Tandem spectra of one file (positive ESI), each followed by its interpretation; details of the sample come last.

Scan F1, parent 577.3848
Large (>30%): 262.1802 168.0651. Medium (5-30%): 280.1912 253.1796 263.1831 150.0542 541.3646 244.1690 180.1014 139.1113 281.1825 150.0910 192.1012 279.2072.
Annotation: Fragments with one fitting formula: 168.0651 C8H10NO3+, 150.0910 C9H12NO+, 139.1113 C9H15O+. No confident formula. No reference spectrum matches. It comes off at 6.1 min.

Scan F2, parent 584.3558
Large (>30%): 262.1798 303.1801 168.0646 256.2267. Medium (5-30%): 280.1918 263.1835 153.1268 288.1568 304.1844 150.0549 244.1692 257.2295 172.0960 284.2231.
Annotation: Fragments with one fitting formula: 172.0960 C8H14NO3+, 153.1268 C10H17O+. No confident formula. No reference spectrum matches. It comes off at 5.7 min.

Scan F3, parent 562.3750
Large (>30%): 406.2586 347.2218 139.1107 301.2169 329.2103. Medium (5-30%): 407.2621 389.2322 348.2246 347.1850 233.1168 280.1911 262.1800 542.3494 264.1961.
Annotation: No confident formula. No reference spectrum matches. It comes off at 5.4 min.

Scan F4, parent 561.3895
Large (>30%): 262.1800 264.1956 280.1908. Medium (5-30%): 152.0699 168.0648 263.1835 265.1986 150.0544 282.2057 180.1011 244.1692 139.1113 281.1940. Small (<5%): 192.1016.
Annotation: Fragments with one fitting formula: 168.0648 C8H10NO3+, 152.0699 C8H10NO2+, 139.1113 C9H15O+. Ranked ion formulas (unconfirmed): C32H53N2O6+ (91% of fragment height). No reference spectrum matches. It comes off at 5.4 min.

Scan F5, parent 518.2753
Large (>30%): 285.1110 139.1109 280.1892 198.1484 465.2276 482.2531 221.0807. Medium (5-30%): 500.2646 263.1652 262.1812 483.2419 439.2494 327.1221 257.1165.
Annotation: Neutral losses: 2 H2O to 482.2531. Tentative composition C28H40NO8+. It comes off at 5.2 min.

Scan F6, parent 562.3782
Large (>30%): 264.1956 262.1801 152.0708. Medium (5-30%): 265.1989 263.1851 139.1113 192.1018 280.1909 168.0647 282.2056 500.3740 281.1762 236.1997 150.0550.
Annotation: Fragments with one fitting formula: 168.0647 C8H10NO3+, 139.1113 C9H15O+. No confident formula. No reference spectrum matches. It comes off at 5.6 min.

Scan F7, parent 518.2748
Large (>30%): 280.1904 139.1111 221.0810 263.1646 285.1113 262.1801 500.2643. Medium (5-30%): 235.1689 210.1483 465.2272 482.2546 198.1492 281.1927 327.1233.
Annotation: Fragments: 285.1113 C17H17O4+, 280.1904 C16H26NO3+, 139.1111 C9H15O+. Tentative composition C28H40NO8+. It comes off at 5.1 min.

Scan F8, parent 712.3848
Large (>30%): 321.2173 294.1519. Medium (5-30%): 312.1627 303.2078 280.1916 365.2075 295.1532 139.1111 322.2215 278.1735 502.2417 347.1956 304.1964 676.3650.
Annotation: Fragments with one fitting formula: 139.1111 C9H15O+. No confident formula. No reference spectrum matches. It comes off at 5.1 min.

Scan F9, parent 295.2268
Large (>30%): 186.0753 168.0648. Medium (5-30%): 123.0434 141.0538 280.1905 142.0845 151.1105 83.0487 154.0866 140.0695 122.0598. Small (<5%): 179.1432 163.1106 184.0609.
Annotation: Tentative composition C18H31O3+. Some main peaks are unassigned, so the spectrum may be mixed. It comes off at 5.2 min.

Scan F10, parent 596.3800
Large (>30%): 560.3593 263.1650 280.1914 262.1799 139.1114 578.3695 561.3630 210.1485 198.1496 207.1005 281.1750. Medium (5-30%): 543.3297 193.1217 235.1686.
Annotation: Fragments with one fitting formula: 139.1114 C9H15O+. No confident formula. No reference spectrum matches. It comes off at 6.0 min.

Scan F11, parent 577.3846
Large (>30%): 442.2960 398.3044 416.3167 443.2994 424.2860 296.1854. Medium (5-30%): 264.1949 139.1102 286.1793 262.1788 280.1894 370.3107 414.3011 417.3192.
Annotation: Tentative composition C32H53N2O7+. It comes off at 5.3 min.

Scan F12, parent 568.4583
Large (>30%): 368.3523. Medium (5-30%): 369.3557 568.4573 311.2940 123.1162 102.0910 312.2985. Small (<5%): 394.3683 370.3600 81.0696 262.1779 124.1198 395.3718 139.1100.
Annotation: Likely formula C33H61NO6 ([M+H]+, ion C33H62NO6+). It comes off at 5.6 min.
Candidates for C33H61NO6 [M+H]+, with the chance of each: CCCCCCCCCCCCCCCCCC(=O)OCCN1C(C)(C)CC(OC(=O)CCC(=O)O)CC1(C)C (in silico), p=0.21 | none of these, p=0.79

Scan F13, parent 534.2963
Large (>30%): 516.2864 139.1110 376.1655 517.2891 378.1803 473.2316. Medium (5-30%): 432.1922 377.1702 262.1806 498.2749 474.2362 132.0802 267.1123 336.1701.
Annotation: Fragments with one fitting formula: 139.1110 C9H15O+, 132.0802 C9H10N+. No confident formula. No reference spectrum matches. It comes off at 5.1 min.

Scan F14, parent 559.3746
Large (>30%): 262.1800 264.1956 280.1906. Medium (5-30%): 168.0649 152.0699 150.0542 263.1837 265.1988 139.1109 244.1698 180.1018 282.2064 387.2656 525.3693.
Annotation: Fragments with one fitting formula: 168.0649 C8H10NO3+, 152.0699 C8H10NO2+. No confident formula. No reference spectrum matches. It comes off at 5.9 min.

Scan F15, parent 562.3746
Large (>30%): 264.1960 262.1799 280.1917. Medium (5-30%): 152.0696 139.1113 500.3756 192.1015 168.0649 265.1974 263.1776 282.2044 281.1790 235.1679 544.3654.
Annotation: Fragments with one fitting formula: 168.0649 C8H10NO3+, 139.1113 C9H15O+. No confident formula. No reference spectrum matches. It comes off at 5.5 min.

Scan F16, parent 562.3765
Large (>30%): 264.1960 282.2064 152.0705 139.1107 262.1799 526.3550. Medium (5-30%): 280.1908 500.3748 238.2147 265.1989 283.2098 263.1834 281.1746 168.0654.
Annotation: Neutral losses: 2 H2O to 526.3550. Fragments with one fitting formula: 168.0654 C8H10NO3+, 152.0705 C8H10NO2+. No confident formula. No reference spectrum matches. It comes off at 5.6 min.

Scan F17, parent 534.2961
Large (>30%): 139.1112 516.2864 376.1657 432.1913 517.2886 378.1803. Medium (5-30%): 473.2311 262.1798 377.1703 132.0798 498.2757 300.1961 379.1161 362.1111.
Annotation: Fragments with one fitting formula: 139.1112 C9H15O+, 132.0798 C9H10N+. No confident formula. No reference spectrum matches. It comes off at 5.1 min.

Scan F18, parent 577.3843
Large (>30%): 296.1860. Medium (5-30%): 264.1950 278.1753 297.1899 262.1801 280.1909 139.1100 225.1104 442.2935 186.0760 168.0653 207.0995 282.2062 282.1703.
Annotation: Fragments with one fitting formula: 168.0653 C8H10NO3+. Ranked ion formulas (unconfirmed): C32H53N2O7+ (92% of fragment height). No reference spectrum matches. It comes off at 5.4 min.

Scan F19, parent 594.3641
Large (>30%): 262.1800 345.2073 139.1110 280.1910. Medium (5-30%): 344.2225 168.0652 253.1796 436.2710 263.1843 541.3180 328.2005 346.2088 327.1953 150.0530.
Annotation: Fragments with one fitting formula: 168.0652 C8H10NO3+, 139.1110 C9H15O+. No confident formula. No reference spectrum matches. It comes off at 6.1 min.

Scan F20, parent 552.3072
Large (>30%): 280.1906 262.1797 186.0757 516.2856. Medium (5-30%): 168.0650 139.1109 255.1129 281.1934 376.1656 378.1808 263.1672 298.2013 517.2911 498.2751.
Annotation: Neutral losses: 2 H2O to 516.2856, 3 H2O to 498.2751. Fragments with one fitting formula: 168.0650 C8H10NO3+, 139.1109 C9H15O+. No confident formula. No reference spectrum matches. It comes off at 5.1 min.

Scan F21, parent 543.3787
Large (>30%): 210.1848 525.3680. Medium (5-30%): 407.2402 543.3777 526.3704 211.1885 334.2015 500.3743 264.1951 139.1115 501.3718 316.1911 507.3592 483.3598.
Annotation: Tentative composition C32H51N2O5+. This ion alone may not settle the call. It comes off at 5.8 min.

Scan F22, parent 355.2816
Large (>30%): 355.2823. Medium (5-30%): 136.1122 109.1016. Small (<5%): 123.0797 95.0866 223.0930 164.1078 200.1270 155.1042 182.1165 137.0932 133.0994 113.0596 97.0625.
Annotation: Fragments with one fitting formula: 136.1122 C9H14N+, 113.0596 C6H9O2+. No confident formula. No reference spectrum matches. It comes off at 5.6 min.

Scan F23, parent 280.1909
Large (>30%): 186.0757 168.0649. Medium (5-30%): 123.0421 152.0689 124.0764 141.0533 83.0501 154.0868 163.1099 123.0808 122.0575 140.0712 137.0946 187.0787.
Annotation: The ion is C16H26NO3+. This scan alone may not settle the call. Some main peaks are unassigned, so the spectrum may be mixed. It comes off at 5.1 min.

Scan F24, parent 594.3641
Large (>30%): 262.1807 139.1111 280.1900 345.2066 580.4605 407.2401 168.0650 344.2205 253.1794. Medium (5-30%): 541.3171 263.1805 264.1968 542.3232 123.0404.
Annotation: Fragments with one fitting formula: 168.0650 C8H10NO3+, 139.1111 C9H15O+. No confident formula. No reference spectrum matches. It comes off at 6.1 min.

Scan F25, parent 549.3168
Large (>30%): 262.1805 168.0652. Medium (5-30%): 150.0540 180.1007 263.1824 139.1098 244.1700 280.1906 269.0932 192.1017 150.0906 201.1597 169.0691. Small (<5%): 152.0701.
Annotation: Fragments with one fitting formula: 168.0652 C8H10NO3+, 150.0906 C9H12NO+. No confident formula. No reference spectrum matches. It comes off at 5.2 min.

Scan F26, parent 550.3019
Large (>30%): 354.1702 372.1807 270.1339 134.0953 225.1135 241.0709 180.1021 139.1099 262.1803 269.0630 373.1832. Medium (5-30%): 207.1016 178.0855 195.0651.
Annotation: Fragments with one fitting formula: 134.0953 C9H12N+. No confident formula. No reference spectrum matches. It comes off at 5.4 min.

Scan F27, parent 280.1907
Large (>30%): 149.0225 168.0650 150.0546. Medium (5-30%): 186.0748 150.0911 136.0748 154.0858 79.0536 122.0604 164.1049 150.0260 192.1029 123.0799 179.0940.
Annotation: Peaks explained: 168.0650 C8H10NO3+, 150.0911 C9H12NO+, 150.0546 C8H8NO2+, 149.0225 C8H5O3+. Likely formula C16H25NO3 ([M+H]+, ion C16H26NO3+). It comes off at 5.3 min.

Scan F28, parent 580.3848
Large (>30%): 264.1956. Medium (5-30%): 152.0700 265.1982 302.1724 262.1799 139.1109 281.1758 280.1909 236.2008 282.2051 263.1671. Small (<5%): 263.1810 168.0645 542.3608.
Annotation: Fragments with one fitting formula: 152.0700 C8H10NO2+, 139.1109 C9H15O+. No confident formula. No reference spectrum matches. It comes off at 6.0 min.

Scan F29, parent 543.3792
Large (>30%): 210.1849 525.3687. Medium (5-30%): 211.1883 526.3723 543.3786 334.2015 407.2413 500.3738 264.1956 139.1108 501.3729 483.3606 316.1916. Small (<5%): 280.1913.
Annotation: Tentative composition C32H51N2O5+. This ion alone may not settle the call. It comes off at 5.8 min.

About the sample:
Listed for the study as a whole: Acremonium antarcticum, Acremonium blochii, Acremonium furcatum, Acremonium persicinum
Instrument: impact HD
Preparation in this study: Fungi grown on Cheerios-based solid medium, extracted, and analysed by LC-MS/MS on a Bruker impact HD QTOF.
Material: fungal culture extract
Medium: Cheerios-based medium
Title: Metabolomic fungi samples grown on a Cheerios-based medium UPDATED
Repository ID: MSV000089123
